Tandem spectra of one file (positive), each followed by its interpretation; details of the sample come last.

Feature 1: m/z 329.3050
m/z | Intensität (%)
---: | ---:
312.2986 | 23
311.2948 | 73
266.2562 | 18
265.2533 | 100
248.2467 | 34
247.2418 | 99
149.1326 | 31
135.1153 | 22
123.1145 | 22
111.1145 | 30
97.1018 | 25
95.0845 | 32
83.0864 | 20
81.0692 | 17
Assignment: Composition C20H41O3+; not identified further. This ion alone may not settle the call. RT = 6.9 min

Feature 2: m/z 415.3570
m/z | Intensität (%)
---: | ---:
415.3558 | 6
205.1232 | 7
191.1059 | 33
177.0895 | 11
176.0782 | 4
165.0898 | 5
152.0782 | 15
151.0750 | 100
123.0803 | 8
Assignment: Best ion formula, uncertain: C28H47O2+. Likely class: Prenol lipids. RT = 7.1 min.
Annotated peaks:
123.0803: C8H11O+
151.0750: C9H11O2+
165.0898: C10H13O2+
177.0895: C11H13O2+
191.1059: C12H15O2+
415.3558: C28H47O2+ (precursor)
Structure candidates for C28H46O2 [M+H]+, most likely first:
CC(C)=CCCC(C)CCCC(C)CCCC1(C)CCc2cc(O)c(C)c(C)c2O1, p=0.28
CC(C)=CCCC(C)CCCC(C)CCCC1(C)CCc2c(C)c(O)cc(C)c2O1, p=0.13
other, p=0.59

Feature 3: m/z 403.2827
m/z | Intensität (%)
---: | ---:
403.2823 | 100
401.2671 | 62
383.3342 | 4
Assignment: Formula candidates: C25H39O4+ 0.21. RT = 7.1 min

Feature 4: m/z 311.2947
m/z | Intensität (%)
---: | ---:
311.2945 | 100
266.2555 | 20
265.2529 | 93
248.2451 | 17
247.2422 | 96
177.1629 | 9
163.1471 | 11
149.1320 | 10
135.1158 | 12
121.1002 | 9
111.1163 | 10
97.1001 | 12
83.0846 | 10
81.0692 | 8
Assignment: Composition C20H39O2+; not identified further. RT = 6.9 min

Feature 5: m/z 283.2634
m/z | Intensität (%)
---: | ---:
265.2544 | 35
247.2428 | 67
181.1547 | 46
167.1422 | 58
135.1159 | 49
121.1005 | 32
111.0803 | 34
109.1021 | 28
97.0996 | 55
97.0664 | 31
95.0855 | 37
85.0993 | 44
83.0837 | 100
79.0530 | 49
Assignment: Composition C18H35O2+; not identified further. This scan alone may not settle the call. Much of the strong signal is not assigned to this ion. RT = 7.0 min

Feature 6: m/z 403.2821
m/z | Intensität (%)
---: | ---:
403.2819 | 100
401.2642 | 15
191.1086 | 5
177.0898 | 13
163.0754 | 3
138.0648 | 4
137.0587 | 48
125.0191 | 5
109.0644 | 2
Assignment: Likely formula C23H40O4 ([M+Na]+, ion C23H40NaO4+). This scan alone may not settle the call. RT = 6.9 min.
Annotated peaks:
109.0644: C7H9O+
137.0587: C8H9O2+
163.0754: C10H11O2+
177.0898: C11H13O2+
403.2819: C23H40NaO4+ (precursor)
Structure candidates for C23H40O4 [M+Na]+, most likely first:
[(5E,12Z)-2-hydroxy-4-oxohenicosa-5,12-dienyl] acetate, CCCCCCCCC=CCCCCCC=CC(=O)CC(O)COC(C)=O, p=0.16
other, p=0.84

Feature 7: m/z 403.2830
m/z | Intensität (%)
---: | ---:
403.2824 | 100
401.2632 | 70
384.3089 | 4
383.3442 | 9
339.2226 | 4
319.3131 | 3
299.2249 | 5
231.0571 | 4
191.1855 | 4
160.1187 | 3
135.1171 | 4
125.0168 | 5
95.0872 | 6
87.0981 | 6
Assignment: Best ion formula, uncertain: C23H40NaO4+. This scan alone may not settle the call. RT = 7.2 min

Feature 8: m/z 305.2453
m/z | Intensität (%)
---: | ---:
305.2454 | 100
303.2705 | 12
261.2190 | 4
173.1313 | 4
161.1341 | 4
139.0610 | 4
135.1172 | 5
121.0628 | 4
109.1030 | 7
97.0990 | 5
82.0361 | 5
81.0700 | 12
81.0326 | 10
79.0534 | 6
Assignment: Best ion formula, uncertain: C18H34NaO2+. This scan alone may not settle the call. RT = 7.0 min

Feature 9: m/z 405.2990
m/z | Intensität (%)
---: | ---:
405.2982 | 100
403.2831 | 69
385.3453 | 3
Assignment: Formula candidates: C25H41O4+ 0.68. Top candidate: [M+H]+ of C25H40O4. RT = 7.1 min

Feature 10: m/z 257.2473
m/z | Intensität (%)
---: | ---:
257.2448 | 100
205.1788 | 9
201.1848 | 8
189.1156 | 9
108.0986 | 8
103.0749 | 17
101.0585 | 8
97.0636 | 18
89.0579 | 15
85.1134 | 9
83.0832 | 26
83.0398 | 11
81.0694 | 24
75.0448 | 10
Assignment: Mass differences fit C4H8 to 201.1848. Low-mass fragments fit 103.0749 C5H11O2+. RT = 6.9 min

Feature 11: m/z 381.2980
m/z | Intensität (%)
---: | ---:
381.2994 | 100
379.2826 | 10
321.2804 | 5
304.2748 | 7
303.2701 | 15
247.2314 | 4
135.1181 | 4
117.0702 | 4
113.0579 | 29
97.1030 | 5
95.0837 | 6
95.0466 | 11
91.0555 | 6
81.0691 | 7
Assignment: Low-mass fragments fit 81.0691 C6H9+. RT = 6.9 min

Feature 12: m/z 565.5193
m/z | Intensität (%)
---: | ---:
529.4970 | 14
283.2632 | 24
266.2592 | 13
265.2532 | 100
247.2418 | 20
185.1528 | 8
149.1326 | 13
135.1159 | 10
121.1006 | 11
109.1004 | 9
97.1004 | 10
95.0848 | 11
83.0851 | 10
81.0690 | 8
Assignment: Composition C36H69O4+; not identified further. RT = 7.0 min

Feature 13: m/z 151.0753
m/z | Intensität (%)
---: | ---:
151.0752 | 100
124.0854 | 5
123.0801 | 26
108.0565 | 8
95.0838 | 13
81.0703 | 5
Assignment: Likely formula C9H10O2 ([M+H]+, ion C9H11O2+). RT = 7.2 min.
Annotated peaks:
81.0703: C6H9+ (loss of C3H2O2)
108.0565: C7H8O+•
123.0801: C8H11O+ (loss of CO)
151.0752: C9H11O2+ (precursor)
Structure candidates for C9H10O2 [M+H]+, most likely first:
3-(3-methyl-2-oxocyclopent-3-en-1-ylidene)propanal, CC1=CCC(=CCC=O)C1=O, p=0.24
3-methyl-5,6-dihydro-4H-1-benzofuran-2-one, CC1=C2CCCC=C2OC1=O, p=0.11
2-Ethyl-4-(2-furanyl)-2-propenal, CCC(C=O)=Cc1ccco1, p=0.08
(3,5-dimethylphenyl) formate, Cc1cc(C)cc(OC=O)c1, p=0.07
other, p=0.50

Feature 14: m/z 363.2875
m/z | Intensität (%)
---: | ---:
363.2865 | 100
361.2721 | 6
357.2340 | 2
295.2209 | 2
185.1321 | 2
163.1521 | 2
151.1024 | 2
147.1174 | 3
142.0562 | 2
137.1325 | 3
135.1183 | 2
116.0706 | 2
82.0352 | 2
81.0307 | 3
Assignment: Low-mass fragments fit 137.1325 C10H17+, 116.0706 C5H10NO2+. RT = 7.0 min

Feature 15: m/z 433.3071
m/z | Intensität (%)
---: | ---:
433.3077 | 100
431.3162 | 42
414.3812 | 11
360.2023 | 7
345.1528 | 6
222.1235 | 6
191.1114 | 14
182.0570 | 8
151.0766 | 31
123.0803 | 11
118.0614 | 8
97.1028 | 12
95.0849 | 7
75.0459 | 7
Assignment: Low-mass fragments fit 123.0803 C8H11O+, 95.0849 C7H11+. RT = 7.2 min

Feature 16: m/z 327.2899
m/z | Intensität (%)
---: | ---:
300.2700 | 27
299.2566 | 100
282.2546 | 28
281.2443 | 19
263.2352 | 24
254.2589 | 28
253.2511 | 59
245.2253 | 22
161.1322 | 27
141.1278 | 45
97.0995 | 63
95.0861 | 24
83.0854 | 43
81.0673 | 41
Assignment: Best ion formula, uncertain: C20H39O3+. RT = 7.1 min.
Annotated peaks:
83.0854: C6H11+
95.0861: C7H11+
141.1278: C9H17O+
161.1322: C12H17+
245.2253: C18H29+ (loss of C2H10O3)
253.2511: C17H33O+ (loss of C3H6O2)
263.2352: C18H31O+ (loss of C2H8O2)
299.2566: C18H35O3+ (loss of C2H4)

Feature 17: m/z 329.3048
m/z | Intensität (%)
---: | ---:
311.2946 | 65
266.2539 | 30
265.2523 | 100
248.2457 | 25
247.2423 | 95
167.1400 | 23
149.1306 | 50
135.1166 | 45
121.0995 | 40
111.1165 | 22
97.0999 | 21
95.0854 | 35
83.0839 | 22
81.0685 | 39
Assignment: Composition C20H41O3+; not identified further. This ion alone may not settle the call. RT = 6.9 min

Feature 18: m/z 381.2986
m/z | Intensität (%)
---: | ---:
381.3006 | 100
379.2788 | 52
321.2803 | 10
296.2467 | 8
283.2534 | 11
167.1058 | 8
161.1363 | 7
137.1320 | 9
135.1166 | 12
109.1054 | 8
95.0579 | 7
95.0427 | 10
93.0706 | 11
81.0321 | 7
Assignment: Low-mass fragments fit 137.1320 C10H17+, 135.1166 C10H15+. RT = 7.0 min

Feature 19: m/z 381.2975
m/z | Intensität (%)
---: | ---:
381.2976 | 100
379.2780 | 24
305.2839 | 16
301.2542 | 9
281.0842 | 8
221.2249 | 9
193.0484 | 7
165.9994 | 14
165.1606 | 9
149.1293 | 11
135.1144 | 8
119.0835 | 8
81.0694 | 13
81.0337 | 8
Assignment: Composition C21H42NaO4+; not identified further. This ion alone may not settle the call. RT = 7.1 min

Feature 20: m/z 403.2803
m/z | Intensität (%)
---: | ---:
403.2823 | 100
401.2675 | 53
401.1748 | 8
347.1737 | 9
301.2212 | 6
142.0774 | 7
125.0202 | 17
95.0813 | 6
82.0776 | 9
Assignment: Best ion formula, uncertain: C23H40NaO4+. This scan alone may not settle the call. RT = 7.2 min

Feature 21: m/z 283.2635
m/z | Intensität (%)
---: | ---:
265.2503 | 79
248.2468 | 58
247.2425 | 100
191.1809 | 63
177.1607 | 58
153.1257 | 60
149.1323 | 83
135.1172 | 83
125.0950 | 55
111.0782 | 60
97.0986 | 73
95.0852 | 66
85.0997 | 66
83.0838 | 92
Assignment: Composition C18H35O2+; not identified further. This scan alone may not settle the call. RT = 7.0 min

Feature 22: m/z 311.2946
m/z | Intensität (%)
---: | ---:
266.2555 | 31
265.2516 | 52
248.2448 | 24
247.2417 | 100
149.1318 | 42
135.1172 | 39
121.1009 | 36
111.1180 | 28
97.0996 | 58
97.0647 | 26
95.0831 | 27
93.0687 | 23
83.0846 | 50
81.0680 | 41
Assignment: Likely formula C20H38O2 ([M+H]+, ion C20H39O2+). This scan alone may not settle the call. RT = 6.9 min.
Annotated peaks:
83.0846: C6H11+
93.0687: C7H9+
97.0647: C6H9O+
121.1009: C9H13+
135.1172: C10H15+
149.1318: C11H17+
247.2417: C18H31+ (loss of C2H8O2)
265.2516: C18H33O+ (loss of C2H6O)

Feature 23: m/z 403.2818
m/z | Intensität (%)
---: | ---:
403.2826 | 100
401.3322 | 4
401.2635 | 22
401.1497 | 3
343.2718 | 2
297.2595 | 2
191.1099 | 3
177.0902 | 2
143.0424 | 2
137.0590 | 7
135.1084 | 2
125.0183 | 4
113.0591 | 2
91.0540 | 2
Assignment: Low-mass fragments fit 113.0591 C6H9O2+, 91.0540 C7H7+. RT = 7.0 min

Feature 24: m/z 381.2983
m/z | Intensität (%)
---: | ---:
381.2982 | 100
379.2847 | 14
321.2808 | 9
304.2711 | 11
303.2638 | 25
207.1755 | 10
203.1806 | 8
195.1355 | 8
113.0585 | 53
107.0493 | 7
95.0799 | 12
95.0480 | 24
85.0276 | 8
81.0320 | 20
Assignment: Best ion formula, uncertain: C21H42NaO4+. This scan alone may not settle the call. RT = 6.8 min.
Annotated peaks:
85.0276: C4H5O2+
95.0480: C6H7O+
107.0493: C7H7O+
113.0585: C6H9O2+
195.1355: C10H20NaO2+
303.2638: C19H36NaO+ (loss of C2H6O3)
381.2982: C21H42NaO4+ (precursor)

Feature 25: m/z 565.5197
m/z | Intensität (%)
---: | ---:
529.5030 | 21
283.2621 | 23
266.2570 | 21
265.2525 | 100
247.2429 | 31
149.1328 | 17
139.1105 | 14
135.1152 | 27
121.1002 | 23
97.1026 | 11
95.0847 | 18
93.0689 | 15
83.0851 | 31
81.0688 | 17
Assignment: Composition C36H69O4+; not identified further. RT = 7.0 min

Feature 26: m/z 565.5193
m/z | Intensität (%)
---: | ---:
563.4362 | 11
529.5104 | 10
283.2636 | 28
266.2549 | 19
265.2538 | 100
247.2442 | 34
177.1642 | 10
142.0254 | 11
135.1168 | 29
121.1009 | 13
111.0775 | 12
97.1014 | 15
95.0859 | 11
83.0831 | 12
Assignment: Composition C36H69O4+; not identified further. This scan alone may not settle the call. RT = 7.0 min

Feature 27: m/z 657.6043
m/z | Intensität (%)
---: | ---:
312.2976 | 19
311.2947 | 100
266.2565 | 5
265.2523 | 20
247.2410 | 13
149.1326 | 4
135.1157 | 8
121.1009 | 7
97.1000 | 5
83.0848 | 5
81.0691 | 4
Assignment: Composition C40H81O6+; not identified further. RT = 6.9 min

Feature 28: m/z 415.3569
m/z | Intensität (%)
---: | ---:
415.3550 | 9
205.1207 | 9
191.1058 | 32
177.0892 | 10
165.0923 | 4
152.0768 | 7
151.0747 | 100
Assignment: Likely formula C28H46O2 ([M+H]+, ion C28H47O2+). RT = 7.2 min.
Annotated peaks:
151.0747: C9H11O2+
191.1058: C12H15O2+
205.1207: C13H17O2+
415.3550: C28H47O2+ (precursor)
Structure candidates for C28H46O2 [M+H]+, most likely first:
CC(C)=CCCC(C)CCCC(C)CCCC1(C)CCc2cc(O)c(C)c(C)c2O1, p=0.28
CC(C)=CCCC(C)CCCC(C)CCCC1(C)CCc2c(C)c(O)cc(C)c2O1, p=0.13
other, p=0.59

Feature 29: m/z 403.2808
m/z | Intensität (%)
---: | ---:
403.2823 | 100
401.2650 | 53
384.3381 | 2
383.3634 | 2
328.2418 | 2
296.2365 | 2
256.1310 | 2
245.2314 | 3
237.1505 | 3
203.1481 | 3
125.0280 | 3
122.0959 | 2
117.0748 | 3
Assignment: Best ion formula, uncertain: C23H40NaO4+. This scan alone may not settle the call. RT = 7.2 min

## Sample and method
Organism: Homo sapiens
Mass spectrometer: maXis
Run details: material: feces; extract: methanol-water (1:1); clinical group: liver cirrhosis; method: reverse phase C18, ESI positive, maXis II
Study: twin study
